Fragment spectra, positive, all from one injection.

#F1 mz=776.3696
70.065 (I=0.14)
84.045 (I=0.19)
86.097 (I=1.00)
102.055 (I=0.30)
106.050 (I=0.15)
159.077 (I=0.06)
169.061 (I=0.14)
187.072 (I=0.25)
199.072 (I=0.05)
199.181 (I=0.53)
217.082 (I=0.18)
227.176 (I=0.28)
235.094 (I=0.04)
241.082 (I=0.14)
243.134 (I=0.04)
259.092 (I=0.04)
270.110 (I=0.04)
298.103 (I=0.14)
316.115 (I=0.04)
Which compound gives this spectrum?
Small ions: 169.061 C7H9N2O3+, 159.077 C6H11N2O3+, 106.050 C3H8NO3+, 102.055 C4H8NO2+, 86.097 C5H12N+, 84.045 C4H6NO+, 70.065 C4H8N+. Commonly read as 86.097 (leucine or isoleucine immonium), 84.045 (glutamate or glutamine fragment), though other structures fit. No confident formula. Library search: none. It comes off at 126 s.

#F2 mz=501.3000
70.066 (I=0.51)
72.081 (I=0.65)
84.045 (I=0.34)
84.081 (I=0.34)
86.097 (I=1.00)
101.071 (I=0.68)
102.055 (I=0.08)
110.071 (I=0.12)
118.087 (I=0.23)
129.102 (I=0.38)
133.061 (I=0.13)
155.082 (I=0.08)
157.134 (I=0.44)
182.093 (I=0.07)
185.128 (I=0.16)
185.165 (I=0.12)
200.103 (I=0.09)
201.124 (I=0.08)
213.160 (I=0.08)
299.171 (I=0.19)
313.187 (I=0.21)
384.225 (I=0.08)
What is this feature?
Small ions: 157.134 C8H17N2O+, 155.082 C7H11N2O2+, 118.087 C5H12NO2+, 110.071 C5H8N3+, 102.055 C4H8NO2+, 101.071 C4H9N2O+, 86.097 C5H12N+, 84.081 C5H10N+, 84.045 C4H6NO+, 72.081 C4H10N+, 70.066 C4H8N+. Commonly read as 86.097 (leucine or isoleucine immonium), 84.081 (lysine or pipecolate immonium), 84.045 (glutamate or glutamine fragment), though other structures fit. No confident formula. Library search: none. It comes off at 126 s.

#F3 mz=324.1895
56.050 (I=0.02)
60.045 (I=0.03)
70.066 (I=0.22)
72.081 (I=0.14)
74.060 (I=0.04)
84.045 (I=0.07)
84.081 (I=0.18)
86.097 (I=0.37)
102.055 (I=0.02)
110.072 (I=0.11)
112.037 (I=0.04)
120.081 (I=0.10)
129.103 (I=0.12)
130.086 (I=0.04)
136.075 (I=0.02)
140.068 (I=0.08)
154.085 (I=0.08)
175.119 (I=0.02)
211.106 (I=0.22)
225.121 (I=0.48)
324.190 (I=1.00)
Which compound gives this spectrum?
C14H27N3NaO4+; most likely C14H27N3O4 as [M+Na]+. No structure assigned. It comes off at 128 s.
Fragment ions: 56.050 C3H6N+; 60.045 C2H6NO+; 70.066 C4H8N+; 72.081 C4H10N+; 74.060 C3H8NO+; 84.045 C4H6NO+; 84.081 C5H10N+; 86.097 C5H12N+; 102.055 C4H8NO2+; 110.072 C5H8N3+; 112.037 C3H7NNaO2+; 120.081 C8H10N+; 130.086 C6H12NO2+; 136.075 C8H10NO+; 140.068 C5H11NNaO2+; 154.085 C6H13NNaO2+; 211.106 C8H16N2NaO3+; 225.121 C9H18N2NaO3+; 324.190 precursor

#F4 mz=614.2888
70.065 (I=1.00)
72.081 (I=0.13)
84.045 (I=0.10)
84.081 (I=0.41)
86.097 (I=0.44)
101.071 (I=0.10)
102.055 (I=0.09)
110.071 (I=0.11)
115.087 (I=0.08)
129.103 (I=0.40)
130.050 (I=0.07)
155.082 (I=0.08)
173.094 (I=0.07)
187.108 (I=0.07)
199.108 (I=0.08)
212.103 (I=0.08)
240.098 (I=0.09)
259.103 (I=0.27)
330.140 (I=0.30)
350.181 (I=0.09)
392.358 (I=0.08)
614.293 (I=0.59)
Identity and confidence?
Small ions: 155.082 C7H11N2O2+, 130.050 C5H8NO3+, 115.087 C5H11N2O+, 110.071 C5H8N3+, 102.055 C4H8NO2+, 101.071 C4H9N2O+, 86.097 C5H12N+, 84.081 C5H10N+, 84.045 C4H6NO+, 72.081 C4H10N+, 70.065 C4H8N+. Commonly read as 86.097 (leucine or isoleucine immonium), 84.081 (lysine or pipecolate immonium), 70.065 (proline immonium), though other structures fit. Formula candidates: C23H44N5O14+ (score 0.33, explains 93%). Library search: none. It comes off at 128 s.

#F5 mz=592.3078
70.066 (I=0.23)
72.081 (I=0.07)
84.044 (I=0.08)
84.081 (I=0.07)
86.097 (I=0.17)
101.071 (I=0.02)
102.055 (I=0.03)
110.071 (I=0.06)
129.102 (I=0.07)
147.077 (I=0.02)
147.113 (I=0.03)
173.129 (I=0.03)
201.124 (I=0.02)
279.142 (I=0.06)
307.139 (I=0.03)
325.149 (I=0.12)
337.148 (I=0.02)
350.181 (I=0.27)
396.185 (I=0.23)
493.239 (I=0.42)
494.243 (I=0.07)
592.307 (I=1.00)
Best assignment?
Tentative composition C25H43N7NaO8+. It comes off at 129 s.
Fragment ions: 70.066 C4H8N+; 72.081 C4H10N+; 84.044 C4H6NO+; 84.081 C5H10N+; 86.097 C5H12N+; 101.071 C4H9N2O+; 102.055 C4H8NO2+; 110.071 C5H8N3+; 147.077 C5H11N2O3+; 147.113 C6H15N2O2+; 173.129 C8H17N2O2+; 201.124 C9H17N2O3+; 279.142 C8H19N6O5+; 325.149 C12H22N4NaO5+; 493.239 C20H34N6NaO7+; 592.307 precursor

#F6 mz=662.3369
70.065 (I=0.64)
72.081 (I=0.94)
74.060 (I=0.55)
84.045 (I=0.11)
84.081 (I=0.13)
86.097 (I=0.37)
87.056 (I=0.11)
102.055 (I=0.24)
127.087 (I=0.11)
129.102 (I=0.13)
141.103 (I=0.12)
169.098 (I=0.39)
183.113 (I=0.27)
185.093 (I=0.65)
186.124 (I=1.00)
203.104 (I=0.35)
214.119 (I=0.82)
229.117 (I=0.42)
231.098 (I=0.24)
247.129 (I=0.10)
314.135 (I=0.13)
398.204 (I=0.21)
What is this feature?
C27H48N7O12+; most likely C27H47N7O12 as [M+H]+. No structure assigned. It comes off at 130 s.
Ranked candidates for C27H47N7O12 [M+H]+: CC(C)C(NC(=O)C(CCC(=O)O)NC(=O)C(NC(=O)C(NC(=O)C(NC(=O)C(N)CC(N)=O)C(C)C)C(C)O)C(C)O)C(=O)O (in silico) (20%); not listed (80%)
Fragment ions: 70.065 C4H8N+; 72.081 C4H10N+; 74.060 C3H8NO+; 84.045 C4H6NO+; 84.081 C5H10N+; 86.097 C5H12N+; 87.056 C3H7N2O+; 102.055 C4H8NO2+; 127.087 C6H11N2O+; 141.103 C7H13N2O+; 169.098 C8H13N2O2+; 183.113 C9H15N2O2+; 185.093 C8H13N2O3+; 186.124 C8H16N3O2+; 214.119 C9H16N3O3+; 229.117 C8H15N5O3+•; 231.098 C9H15N2O5+; 247.129 C10H19N2O5+

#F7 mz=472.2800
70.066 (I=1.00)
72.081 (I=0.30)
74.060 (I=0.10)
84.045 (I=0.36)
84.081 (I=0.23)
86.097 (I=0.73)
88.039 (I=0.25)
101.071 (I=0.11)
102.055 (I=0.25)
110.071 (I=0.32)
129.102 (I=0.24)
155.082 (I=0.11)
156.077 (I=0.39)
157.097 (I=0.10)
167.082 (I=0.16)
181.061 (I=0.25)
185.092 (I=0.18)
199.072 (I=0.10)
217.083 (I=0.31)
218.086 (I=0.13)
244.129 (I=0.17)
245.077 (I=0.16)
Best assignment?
Small ions: 167.082 C8H11N2O2+, 156.077 C6H10N3O2+, 155.082 C7H11N2O2+, 110.071 C5H8N3+, 102.055 C4H8NO2+, 101.071 C4H9N2O+, 88.039 C3H6NO2+, 86.097 C5H12N+, 84.081 C5H10N+, 84.045 C4H6NO+, 74.060 C3H8NO+, 72.081 C4H10N+, 70.066 C4H8N+. Commonly read as 110.071 (histidine immonium), 86.097 (leucine or isoleucine immonium), 84.081 (lysine or pipecolate immonium), though other structures fit. Formula candidates: C26H38N3O5+ (score 0.20, explains 93%). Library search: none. It comes off at 130 s.

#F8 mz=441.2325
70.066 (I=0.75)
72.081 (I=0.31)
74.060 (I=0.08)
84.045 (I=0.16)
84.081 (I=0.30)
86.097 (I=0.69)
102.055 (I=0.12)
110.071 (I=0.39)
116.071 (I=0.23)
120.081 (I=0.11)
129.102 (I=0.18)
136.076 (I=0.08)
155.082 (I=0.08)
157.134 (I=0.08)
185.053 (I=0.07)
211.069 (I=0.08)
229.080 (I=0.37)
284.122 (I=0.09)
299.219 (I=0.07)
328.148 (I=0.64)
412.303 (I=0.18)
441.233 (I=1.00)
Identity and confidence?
Tentative composition C18H34N4NaO7+. It comes off at 130 s.
Fragment ions: 70.066 C4H8N+; 72.081 C4H10N+; 74.060 C3H8NO+; 84.045 C4H6NO+; 84.081 C5H10N+; 86.097 C5H12N+; 102.055 C4H8NO2+; 110.071 C5H8N3+; 116.071 C5H10NO2+; 120.081 C8H10N+; 136.076 C8H10NO+; 155.082 C7H11N2O2+; 157.134 C8H17N2O+; 185.053 C5H10N2NaO4+; 211.069 C7H12N2NaO4+; 229.080 C7H14N2NaO5+; 284.122 C10H19N3NaO5+; 299.219 C15H32NaO4+; 328.148 C12H23N3NaO6+; 441.233 precursor

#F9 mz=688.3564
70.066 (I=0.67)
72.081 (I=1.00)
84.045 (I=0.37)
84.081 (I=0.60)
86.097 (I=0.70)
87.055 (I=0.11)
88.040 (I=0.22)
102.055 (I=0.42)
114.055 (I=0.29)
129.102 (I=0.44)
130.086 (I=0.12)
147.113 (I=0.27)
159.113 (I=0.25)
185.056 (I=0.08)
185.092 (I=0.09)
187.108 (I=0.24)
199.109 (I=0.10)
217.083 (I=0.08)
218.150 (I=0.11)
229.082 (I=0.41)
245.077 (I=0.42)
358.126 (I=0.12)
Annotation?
Small ions: 159.113 C7H15N2O2+, 147.113 C6H15N2O2+, 130.086 C6H12NO2+, 114.055 C5H8NO2+, 102.055 C4H8NO2+, 88.040 C3H6NO2+, 87.055 C3H7N2O+, 86.097 C5H12N+, 84.081 C5H10N+, 84.045 C4H6NO+, 72.081 C4H10N+, 70.066 C4H8N+. Commonly read as 86.097 (leucine or isoleucine immonium), 84.081 (lysine or pipecolate immonium), 84.045 (glutamate or glutamine fragment), though other structures fit. No confident formula. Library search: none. It comes off at 131 s.

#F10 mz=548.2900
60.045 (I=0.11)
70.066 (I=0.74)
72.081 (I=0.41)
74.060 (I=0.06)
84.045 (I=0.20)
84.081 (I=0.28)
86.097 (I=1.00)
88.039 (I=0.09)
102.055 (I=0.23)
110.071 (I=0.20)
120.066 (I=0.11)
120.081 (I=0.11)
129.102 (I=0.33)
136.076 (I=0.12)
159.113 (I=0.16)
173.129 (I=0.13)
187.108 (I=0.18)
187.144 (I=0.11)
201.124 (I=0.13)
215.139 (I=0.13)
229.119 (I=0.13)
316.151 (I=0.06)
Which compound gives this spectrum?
C23H42N5O10+; most likely C23H41N5O10 as [M+H]+. No structure assigned. Likely class: Carboxylic acids and derivatives. This scan alone may not settle the call. It comes off at 131 s.
Ranked candidates for C23H41N5O10 [M+H]+: CC(C)CC(NC(=O)C(NC(=O)C(N)CO)C(C)C)C(=O)NC(CCC(=O)O)C(=O)NC(C(=O)O)C(C)O (in silico) (10%); not listed (90%)
Fragment ions: 60.045 C2H6NO+; 70.066 C4H8N+; 72.081 C4H10N+; 74.060 C3H8NO+; 84.045 C4H6NO+; 84.081 C5H10N+; 86.097 C5H12N+; 88.039 C3H6NO2+; 102.055 C4H8NO2+; 110.071 C5H8N3+; 120.066 C4H10NO3+; 120.081 C8H10N+; 136.076 C8H10NO+; 159.113 C7H15N2O2+; 173.129 C8H17N2O2+; 187.108 C8H15N2O3+; 187.144 C9H19N2O2+; 201.124 C9H17N2O3+; 215.139 C10H19N2O3+; 229.119 C10H17N2O4+; 316.151 C13H22N3O6+

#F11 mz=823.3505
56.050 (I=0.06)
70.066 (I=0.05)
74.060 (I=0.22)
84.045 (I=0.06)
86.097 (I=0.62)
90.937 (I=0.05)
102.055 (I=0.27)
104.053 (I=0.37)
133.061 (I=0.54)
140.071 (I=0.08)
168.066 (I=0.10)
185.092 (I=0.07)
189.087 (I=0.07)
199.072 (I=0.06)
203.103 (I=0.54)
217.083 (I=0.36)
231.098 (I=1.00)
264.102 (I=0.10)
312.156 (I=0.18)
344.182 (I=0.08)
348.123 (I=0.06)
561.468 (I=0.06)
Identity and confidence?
C32H55N8O15S+; most likely C32H54N8O15S as [M+H]+. No structure assigned. Likely class: Carboxylic acids and derivatives. It comes off at 132 s.
Fragment ions: 56.050 C3H6N+; 70.066 C4H8N+; 74.060 C3H8NO+; 84.045 C4H6NO+; 86.097 C5H12N+; 102.055 C4H8NO2+; 104.053 C4H10NS+; 133.061 C4H9N2O3+; 140.071 C7H10NO2+; 185.092 C8H13N2O3+; 189.087 C7H13N2O4+; 203.103 C8H15N2O4+

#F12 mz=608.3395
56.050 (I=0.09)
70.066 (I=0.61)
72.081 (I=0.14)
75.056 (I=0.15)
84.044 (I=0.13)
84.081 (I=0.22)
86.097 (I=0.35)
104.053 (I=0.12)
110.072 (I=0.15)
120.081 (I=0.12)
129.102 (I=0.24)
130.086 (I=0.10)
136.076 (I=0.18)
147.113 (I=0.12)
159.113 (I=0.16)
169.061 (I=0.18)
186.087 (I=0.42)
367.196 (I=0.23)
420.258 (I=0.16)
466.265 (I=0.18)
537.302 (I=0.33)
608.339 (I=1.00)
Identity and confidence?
C28H46N7O8+; most likely C28H45N7O8 as [M+H]+. No structure assigned. It comes off at 133 s.
Ranked candidates for C28H45N7O8 [M+H]+: CC(C)CC(NC(=O)C(CCC(N)=O)NC(=O)CN)C(=O)NC(Cc1ccc(O)cc1)C(=O)NC(CCCCN)C(=O)O (in silico) (7%); CCC(C)C(NC(=O)C(CCC(N)=O)NC(=O)CN)C(=O)NC(Cc1ccc(O)cc1)C(=O)NC(CCCCN)C(=O)O (in silico) (3%); not listed (90%)
Fragment ions: 56.050 C3H6N+; 70.066 C4H8N+; 72.081 C4H10N+; 75.056 C2H7N2O+; 84.044 C4H6NO+; 84.081 C5H10N+; 86.097 C5H12N+; 110.072 C5H8N3+; 120.081 C8H10N+; 130.086 C6H12NO2+; 136.076 C8H10NO+; 147.113 C6H15N2O2+; 159.113 C7H15N2O2+; 169.061 C7H9N2O3+; 186.087 C7H12N3O3+; 466.265 C22H36N5O6+; 537.302 C25H41N6O7+; 608.339 precursor

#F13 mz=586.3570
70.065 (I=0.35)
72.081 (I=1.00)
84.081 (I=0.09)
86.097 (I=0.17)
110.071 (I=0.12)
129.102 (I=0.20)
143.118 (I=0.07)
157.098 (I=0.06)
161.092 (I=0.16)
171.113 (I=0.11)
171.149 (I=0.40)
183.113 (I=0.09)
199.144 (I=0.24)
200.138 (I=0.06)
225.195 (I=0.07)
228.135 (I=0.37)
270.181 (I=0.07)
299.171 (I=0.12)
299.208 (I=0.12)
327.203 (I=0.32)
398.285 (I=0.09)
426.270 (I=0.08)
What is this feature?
C26H48N7O8+; most likely C26H47N7O8 as [M+H]+. No structure assigned. It comes off at 133 s.
Fragment ions: 70.065 C4H8N+; 72.081 C4H10N+; 84.081 C5H10N+; 86.097 C5H12N+; 110.071 C5H8N3+; 143.118 C7H15N2O+; 157.098 C7H13N2O2+; 161.092 C6H13N2O3+; 171.113 C8H15N2O2+; 171.149 C9H19N2O+; 183.113 C9H15N2O2+; 199.144 C10H19N2O2+; 228.135 C10H18N3O3+; 299.208 C14H27N4O3+; 426.270 C20H36N5O5+

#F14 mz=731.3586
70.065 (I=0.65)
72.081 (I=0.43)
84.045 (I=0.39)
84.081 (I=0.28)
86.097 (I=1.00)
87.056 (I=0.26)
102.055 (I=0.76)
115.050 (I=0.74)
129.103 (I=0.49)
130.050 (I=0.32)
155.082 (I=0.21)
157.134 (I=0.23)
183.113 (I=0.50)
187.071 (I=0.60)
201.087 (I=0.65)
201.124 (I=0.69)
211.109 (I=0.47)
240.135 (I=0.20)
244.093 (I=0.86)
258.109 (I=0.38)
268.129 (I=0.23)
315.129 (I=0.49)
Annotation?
C30H51N8O13+; most likely C30H50N8O13 as [M+H]+. No structure assigned. Likely class: Polypeptides. It comes off at 135 s.
Fragment ions: 70.065 C4H8N+; 72.081 C4H10N+; 84.045 C4H6NO+; 84.081 C5H10N+; 86.097 C5H12N+; 87.056 C3H7N2O+; 102.055 C4H8NO2+; 115.050 C4H7N2O2+; 130.050 C5H8NO3+; 155.082 C7H11N2O2+; 157.134 C8H17N2O+; 183.113 C9H15N2O2+; 187.071 C7H11N2O4+; 201.087 C8H13N2O4+; 201.124 C9H17N2O3+; 211.109 C10H15N2O3+; 240.135 C11H18N3O3+; 244.093 C9H14N3O5+; 268.129 C12H18N3O4+

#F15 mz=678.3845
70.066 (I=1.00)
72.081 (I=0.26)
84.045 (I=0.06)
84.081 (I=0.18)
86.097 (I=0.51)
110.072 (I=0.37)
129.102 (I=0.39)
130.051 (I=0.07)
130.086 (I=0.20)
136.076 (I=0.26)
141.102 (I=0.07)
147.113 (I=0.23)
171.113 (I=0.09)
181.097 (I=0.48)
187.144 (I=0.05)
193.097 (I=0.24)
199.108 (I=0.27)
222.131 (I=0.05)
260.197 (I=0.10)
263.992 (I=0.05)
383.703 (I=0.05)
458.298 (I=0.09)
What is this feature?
Small ions: 171.113 C8H15N2O2+, 147.113 C6H15N2O2+, 136.076 C8H10NO+, 130.086 C6H12NO2+, 130.051 C5H8NO3+, 110.072 C5H8N3+, 86.097 C5H12N+, 84.081 C5H10N+, 84.045 C4H6NO+, 72.081 C4H10N+, 70.066 C4H8N+. Commonly read as 136.076 (tyrosine immonium), 110.072 (histidine immonium), 86.097 (leucine or isoleucine immonium), though other structures fit. No confident formula. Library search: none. It comes off at 136 s.

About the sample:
Organism or sample type: Mus musculus
Mass spectrometer: Q Exactive
Preparation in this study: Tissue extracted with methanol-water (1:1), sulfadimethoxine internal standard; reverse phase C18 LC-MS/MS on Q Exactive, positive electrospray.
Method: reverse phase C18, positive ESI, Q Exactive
Extract: methanol-water (1:1)
Title: ABX 3D Mouse Plates 1-16
